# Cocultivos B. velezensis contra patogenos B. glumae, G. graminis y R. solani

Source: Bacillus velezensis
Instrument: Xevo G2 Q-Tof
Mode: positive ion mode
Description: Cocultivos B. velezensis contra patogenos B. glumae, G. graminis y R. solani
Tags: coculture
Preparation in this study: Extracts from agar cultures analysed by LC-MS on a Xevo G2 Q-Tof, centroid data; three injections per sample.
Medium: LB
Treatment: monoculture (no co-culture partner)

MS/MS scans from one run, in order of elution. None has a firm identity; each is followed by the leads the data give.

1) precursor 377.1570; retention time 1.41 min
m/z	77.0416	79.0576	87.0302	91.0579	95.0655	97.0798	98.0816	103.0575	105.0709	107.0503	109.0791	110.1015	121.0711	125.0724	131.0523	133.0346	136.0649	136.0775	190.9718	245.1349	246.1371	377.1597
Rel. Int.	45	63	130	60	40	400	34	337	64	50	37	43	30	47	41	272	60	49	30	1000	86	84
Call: Fragments with one fitting formula: 107.0503 C7H7O+, 105.0709 C8H9+. No confident formula. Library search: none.

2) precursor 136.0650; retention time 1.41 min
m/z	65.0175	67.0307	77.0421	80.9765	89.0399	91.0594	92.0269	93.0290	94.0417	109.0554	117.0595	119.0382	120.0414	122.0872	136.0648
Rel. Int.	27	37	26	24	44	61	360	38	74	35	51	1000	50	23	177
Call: Neutral losses: NH3 to 119.0382. Tentative formulas, best first: C4H11ClN3+, score 0.11. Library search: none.

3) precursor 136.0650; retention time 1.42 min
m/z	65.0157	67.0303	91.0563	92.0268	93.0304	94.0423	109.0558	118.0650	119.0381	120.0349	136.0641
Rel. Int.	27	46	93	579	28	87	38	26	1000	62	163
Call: Neutral losses: NH3 to 119.0381. Tentative formulas, best first: C4H11ClN3+, score 0.39. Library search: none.

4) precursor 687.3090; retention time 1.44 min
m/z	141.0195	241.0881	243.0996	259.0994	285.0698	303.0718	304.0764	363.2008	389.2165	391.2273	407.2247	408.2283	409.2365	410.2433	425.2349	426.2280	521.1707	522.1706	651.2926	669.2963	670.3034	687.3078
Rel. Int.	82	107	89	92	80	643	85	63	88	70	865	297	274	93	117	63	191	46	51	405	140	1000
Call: Neutral losses: H2O to 669.2963. Fragments with one fitting formula: 141.0195 C6H5O4+. Tentative formulas, best first: C37H43N4O9+, score 0.11. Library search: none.

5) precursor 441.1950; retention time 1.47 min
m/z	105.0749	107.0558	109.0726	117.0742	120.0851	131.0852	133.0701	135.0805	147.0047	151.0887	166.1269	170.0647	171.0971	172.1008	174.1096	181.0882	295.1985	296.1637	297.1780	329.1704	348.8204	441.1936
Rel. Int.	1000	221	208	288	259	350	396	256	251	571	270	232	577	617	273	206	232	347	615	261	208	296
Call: No confident formula. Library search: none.

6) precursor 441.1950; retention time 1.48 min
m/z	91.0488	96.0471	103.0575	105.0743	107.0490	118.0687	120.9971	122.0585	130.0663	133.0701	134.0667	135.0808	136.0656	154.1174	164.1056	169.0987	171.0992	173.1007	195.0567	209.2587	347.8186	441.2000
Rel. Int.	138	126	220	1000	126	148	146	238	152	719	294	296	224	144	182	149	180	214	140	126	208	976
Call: Fragments with one fitting formula: 169.0987 C8H13N2O2+, 130.0663 C9H8N+. No confident formula. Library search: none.

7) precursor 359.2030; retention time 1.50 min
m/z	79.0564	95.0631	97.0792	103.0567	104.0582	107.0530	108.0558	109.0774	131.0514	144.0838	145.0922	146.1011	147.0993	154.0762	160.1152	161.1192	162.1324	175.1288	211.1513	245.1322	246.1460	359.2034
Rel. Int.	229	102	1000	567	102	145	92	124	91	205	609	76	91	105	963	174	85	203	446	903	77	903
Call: Fragments with one fitting formula: 109.0774 C6H9N2+, 108.0558 C5H6N3+. No confident formula. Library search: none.

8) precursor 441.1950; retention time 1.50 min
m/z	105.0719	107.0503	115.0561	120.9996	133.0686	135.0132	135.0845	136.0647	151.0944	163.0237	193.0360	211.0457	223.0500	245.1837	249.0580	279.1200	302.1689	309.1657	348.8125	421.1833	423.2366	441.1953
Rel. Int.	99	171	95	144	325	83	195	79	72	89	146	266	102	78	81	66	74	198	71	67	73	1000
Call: Fragments with one fitting formula: 107.0503 C7H7O+. No confident formula. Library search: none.

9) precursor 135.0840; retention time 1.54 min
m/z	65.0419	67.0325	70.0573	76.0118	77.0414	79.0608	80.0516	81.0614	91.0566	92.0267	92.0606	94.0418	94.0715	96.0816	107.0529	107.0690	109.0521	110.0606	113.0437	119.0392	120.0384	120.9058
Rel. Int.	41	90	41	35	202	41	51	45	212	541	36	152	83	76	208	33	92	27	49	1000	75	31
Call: Neutral losses: C2H4 to 107.0529. No confident formula. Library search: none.

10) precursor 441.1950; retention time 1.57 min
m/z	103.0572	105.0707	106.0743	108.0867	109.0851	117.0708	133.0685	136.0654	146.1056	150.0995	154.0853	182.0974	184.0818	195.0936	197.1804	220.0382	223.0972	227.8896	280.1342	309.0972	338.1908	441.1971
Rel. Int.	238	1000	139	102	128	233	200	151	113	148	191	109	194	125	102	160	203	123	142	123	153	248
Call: Fragments with one fitting formula: 117.0708 C9H9+, 105.0707 C8H9+. No confident formula. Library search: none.

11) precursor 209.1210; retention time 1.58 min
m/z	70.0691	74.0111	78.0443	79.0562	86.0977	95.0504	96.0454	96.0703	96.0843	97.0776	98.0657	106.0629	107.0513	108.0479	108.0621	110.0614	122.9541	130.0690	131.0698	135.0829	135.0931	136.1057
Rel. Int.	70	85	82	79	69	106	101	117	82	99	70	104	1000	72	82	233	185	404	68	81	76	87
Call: No confident formula. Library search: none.

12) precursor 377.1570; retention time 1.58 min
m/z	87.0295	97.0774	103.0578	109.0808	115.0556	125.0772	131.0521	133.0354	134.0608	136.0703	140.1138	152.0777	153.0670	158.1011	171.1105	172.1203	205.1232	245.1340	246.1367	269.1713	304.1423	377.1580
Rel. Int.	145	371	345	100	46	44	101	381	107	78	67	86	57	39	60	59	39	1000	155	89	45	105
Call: Fragments with one fitting formula: 172.1203 C6H14N5O+, 153.0670 C7H9N2O2+, 97.0774 C5H9N2+. No confident formula. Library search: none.

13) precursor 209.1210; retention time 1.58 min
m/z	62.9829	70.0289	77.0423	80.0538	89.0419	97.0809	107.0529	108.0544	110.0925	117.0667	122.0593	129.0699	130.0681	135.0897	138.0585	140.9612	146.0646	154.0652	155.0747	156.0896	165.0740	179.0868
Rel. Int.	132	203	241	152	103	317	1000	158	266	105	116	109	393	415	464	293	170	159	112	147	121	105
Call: No confident formula. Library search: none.

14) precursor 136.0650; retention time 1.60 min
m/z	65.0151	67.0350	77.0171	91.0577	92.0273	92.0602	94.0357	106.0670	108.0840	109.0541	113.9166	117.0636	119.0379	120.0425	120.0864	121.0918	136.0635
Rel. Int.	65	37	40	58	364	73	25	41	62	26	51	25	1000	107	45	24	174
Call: Neutral losses: NH3 to 119.0379. Tentative formulas, best first: C4H11ClN3+, score 0.10. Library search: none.

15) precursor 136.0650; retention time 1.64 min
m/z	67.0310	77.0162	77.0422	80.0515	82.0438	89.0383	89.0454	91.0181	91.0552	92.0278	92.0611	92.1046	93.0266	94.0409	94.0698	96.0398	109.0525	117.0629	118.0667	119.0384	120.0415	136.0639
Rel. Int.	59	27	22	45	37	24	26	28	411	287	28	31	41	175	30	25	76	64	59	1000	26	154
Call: Neutral losses: NH3 to 119.0384. Fragments with one fitting formula: 91.0552 C7H7+. No confident formula. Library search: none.
